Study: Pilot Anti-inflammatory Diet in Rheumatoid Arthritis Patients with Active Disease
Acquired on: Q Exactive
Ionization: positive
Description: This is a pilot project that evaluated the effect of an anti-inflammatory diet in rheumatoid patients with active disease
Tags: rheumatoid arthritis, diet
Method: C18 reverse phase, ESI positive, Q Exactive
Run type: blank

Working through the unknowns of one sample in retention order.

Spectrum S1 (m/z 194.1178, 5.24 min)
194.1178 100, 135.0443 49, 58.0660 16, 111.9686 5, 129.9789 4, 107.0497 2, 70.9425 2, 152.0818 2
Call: Tentatively (4-carboxyphenyl)methyl-trimethylazanium, C[N+](C)(C)Cc1ccc(C(=O)O)cc1 (C11H16NO2, [M]+). (p = 0.58).
Assigned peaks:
58.0660 C3H8N+
107.0497 C7H7O+ (C4H9NO lost)
135.0443 C8H7O2+ (C3H9N lost)
194.1178 C11H16NO2+ (precursor)
Candidates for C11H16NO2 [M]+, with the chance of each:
(4-carboxyphenyl)methyl-trimethylazanium, C[N+](C)(C)Cc1ccc(C(=O)O)cc1: 0.58
(3-carboxyphenyl)methyl-trimethylazanium, C[N+](C)(C)Cc1cccc(C(=O)O)c1: 0.06
something else: 0.36

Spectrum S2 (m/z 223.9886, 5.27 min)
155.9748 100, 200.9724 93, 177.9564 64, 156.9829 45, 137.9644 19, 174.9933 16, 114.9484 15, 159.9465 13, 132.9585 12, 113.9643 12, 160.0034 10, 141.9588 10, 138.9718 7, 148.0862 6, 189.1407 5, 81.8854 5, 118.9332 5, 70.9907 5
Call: Reads as inorganic or metal-containing ion. (p = 0.80)

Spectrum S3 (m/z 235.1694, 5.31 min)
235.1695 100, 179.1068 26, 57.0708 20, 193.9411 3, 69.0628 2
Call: Likely formula C15H22O2 ([M+H]+, ion C15H23O2+). (p = 0.85).
Assigned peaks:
57.0708 C4H9+
179.1068 C11H15O2+ (C4H8 lost)
235.1695 C15H23O2+ (precursor)
Candidates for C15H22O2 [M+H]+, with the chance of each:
3,5-Ditert-butyl-4-hydroxybenzaldehyde, CC(C)(C)c1cc(C=O)cc(C(C)(C)C)c1O: 0.38
3,5-Di-tert-butylsalicylaldehyde, CC(C)(C)c1cc(C=O)c(O)c(C(C)(C)C)c1: 0.09
1-(4-butoxyphenyl)pentan-1-one, CCCCOc1ccc(C(=O)CCCC)cc1: 0.07
something else: 0.46

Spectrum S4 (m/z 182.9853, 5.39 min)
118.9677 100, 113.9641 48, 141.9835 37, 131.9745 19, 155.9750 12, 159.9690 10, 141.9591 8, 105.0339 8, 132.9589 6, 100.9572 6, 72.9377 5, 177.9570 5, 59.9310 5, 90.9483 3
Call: Reads as inorganic or metal-containing ion. (p = 0.80)

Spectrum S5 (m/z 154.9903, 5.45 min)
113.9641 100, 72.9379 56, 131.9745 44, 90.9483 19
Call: Reads as inorganic or metal-containing ion. (p = 0.80)

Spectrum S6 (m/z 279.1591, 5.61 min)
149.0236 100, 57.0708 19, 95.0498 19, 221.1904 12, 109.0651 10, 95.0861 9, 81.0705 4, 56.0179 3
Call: [M+H]+ of C16H22O4; probably Diisobutyl phthalate, CC(C)COC(=O)c1ccccc1C(=O)OCC(C)C or a near isomer. (p = 0.75).
Assigned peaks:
57.0708 C4H9+
81.0705 C6H9+
95.0498 C6H7O+
95.0861 C7H11+
109.0651 C7H9O+
149.0236 C8H5O3+
Candidates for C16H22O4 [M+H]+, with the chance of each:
Diisobutyl phthalate, CC(C)COC(=O)c1ccccc1C(=O)OCC(C)C: 0.75
Dibutyl phthalate, CCCCOC(=O)c1ccccc1C(=O)OCCCC: 0.10
something else: 0.15

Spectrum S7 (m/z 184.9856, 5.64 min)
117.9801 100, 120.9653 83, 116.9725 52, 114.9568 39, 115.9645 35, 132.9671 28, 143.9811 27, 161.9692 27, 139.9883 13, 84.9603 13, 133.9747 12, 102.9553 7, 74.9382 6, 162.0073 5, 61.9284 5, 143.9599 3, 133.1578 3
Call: Reads as inorganic or metal-containing ion. (p = 0.80)

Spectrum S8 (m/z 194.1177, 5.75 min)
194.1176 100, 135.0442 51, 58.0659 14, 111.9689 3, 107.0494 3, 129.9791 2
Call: Tentatively (4-carboxyphenyl)methyl-trimethylazanium, C[N+](C)(C)Cc1ccc(C(=O)O)cc1 (C11H16NO2, [M]+). (p = 0.58).
Assigned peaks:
58.0659 C3H8N+
107.0494 C7H7O+ (C4H9NO lost)
135.0442 C8H7O2+ (C3H9N lost)
194.1176 C11H16NO2+ (precursor)
Candidates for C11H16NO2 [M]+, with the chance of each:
(4-carboxyphenyl)methyl-trimethylazanium, C[N+](C)(C)Cc1ccc(C(=O)O)cc1: 0.58
(3-carboxyphenyl)methyl-trimethylazanium, C[N+](C)(C)Cc1cccc(C(=O)O)c1: 0.06
something else: 0.36

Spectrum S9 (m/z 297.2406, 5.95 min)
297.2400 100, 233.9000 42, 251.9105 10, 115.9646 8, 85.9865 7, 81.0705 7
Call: Reads as inorganic or metal-containing ion. This scan alone may not settle the call. (p = 0.73)

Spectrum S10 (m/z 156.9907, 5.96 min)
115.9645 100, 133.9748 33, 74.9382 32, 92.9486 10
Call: Reads as inorganic or metal-containing ion. (p = 0.80)

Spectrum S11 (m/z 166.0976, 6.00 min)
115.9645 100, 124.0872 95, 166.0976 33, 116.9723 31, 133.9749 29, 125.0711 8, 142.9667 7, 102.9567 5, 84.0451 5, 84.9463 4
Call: Ion formula C8H12N3O+; adduct and structure open. This scan alone may not settle the call. Much of the strong signal is not assigned to this ion.

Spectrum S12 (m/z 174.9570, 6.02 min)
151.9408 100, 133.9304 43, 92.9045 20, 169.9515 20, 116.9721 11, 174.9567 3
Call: Reads as inorganic or metal-containing ion. (p = 0.80)

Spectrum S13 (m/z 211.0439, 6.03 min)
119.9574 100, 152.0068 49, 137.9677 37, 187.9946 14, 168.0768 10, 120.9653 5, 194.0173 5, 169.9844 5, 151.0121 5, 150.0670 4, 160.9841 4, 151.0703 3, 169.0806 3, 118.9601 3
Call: Formula candidates: C6H16BrN2O+, score 0.17. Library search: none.

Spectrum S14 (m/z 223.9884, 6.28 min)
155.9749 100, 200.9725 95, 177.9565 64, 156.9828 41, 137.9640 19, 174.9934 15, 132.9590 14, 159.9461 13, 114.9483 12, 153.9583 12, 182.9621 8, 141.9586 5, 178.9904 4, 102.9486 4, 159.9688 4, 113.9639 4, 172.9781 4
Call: Reads as inorganic or metal-containing ion. (p = 0.80)

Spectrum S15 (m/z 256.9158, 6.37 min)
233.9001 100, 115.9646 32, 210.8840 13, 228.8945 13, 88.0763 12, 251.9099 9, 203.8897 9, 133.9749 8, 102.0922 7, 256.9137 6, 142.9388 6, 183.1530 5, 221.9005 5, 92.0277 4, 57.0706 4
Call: Reads as inorganic or metal-containing ion. (p = 0.80)

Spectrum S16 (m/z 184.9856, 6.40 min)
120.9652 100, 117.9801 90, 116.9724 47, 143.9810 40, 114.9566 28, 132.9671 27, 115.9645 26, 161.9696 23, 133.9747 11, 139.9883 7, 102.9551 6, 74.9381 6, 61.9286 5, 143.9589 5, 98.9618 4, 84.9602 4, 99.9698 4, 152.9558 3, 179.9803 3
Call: Reads as inorganic or metal-containing ion. (p = 0.80)
